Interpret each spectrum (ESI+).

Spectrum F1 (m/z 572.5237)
strong (>30%): 572.5246 [C34H70NO5+ (precursor)] 554.5139 [C34H68NO4+ loss of H2O]
medium (5-30%): 282.2795 [C18H36NO+] 264.2682 [C18H34N+] 283.2873 300.2905 570.4215 555.5165 536.4974 265.2516 [C18H33O+]
Annotation: A weak lead: Cer 34:0;O4, C34H69NO5, [M+H]+. Confidence 0.51. tR 12.9 min.

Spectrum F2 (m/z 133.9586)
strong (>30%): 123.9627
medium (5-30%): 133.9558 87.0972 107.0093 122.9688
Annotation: Reads as inorganic or metal-containing ion. This scan alone may not settle the call. Confidence 0.77. tR 12.9 min.

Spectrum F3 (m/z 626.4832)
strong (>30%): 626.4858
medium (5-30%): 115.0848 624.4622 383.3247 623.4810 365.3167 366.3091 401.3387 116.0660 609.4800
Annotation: No formula scored well. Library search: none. tR 12.8 min.

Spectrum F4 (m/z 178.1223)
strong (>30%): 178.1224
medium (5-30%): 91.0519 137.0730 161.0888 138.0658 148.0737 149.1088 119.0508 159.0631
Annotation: Best ion formula, uncertain: C11H16NO+. tR 12.5 min.

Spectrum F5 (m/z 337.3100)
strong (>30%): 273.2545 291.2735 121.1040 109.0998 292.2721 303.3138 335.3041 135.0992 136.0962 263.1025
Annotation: Best ion formula, uncertain: C22H41O2+. This scan alone may not settle the call. Much of the strong signal is not assigned to this ion. tR 12.5 min.

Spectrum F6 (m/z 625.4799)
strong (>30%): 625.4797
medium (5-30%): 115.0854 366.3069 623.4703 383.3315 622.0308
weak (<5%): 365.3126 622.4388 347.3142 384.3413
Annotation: Best ion formula, uncertain: C40H65O5+. This scan alone may not settle the call. tR 12.7 min.

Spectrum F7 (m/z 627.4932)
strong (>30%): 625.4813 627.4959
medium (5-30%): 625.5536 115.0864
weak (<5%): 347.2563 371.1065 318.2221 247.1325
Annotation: Best ion formula, uncertain: C38H68NaO5+. This scan alone may not settle the call. tR 12.9 min.

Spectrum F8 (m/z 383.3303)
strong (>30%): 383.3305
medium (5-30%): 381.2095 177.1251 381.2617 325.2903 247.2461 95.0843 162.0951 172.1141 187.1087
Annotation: Best ion formula, uncertain: C27H43O+. This scan alone may not settle the call. tR 12.9 min.

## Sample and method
Organism: Mus musculus
MS platform: maXis
Preparation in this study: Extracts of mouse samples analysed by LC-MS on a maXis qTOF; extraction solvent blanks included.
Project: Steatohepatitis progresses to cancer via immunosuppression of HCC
Tags: HCC, NAFLD, NASH
